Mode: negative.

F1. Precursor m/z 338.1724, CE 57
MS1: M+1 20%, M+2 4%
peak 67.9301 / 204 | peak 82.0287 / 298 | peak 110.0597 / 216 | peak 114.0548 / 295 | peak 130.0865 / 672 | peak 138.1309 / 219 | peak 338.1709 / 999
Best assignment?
Ion C16H24N3O5-, likely [M-H]- of C16H25N3O5; structure open. This scan alone may not settle the call. (p = 0.83). RT = 110 s.
Fragment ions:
82.0287 C4H4NO-
110.0597 C6H8NO-
114.0548 C5H8NO2-
130.0865 C6H12NO2-
338.1709 C16H24N3O5- (precursor)
Possible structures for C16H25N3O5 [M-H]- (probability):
CCC(C)C(NC(=O)C1CCCN1C(=O)C1CCC(=O)N1)C(=O)O (in silico), p=0.06
CC(C)CC(NC(=O)C1CCCN1C(=O)C1CCC(=O)N1)C(=O)O (in silico), p=0.04
none of these, p=0.90

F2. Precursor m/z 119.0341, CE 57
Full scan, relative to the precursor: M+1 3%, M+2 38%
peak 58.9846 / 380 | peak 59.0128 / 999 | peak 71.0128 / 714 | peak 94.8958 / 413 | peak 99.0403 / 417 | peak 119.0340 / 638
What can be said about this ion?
Ion formula probably C4H7O4-. (p = 0.54). RT = 110 s.
Fragment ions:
59.0128 C2H3O2- (loss of C2H4O2)
71.0128 C3H3O2- (loss of CH4O2)
119.0340 C4H7O4- (precursor)

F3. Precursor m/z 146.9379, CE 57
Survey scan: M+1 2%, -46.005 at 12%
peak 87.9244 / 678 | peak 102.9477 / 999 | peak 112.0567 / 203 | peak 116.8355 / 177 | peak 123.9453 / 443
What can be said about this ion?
Likely iron adduct ion: FeC2H3O4-. (p = 0.96). RT = 111 s

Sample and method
Acquired on: Thermo Q Exactive HF hybrid Orbitrap
Study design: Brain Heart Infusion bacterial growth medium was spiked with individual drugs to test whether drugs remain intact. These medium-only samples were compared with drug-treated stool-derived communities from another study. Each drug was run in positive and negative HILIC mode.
This injection: run type: pooled QC; factor: Pool; chromatography: HILIC; ACQUITY UPLC BEH Amide (150 x 2.1mm,1.7um); material: Media; sample source: bacterial growth media
Title: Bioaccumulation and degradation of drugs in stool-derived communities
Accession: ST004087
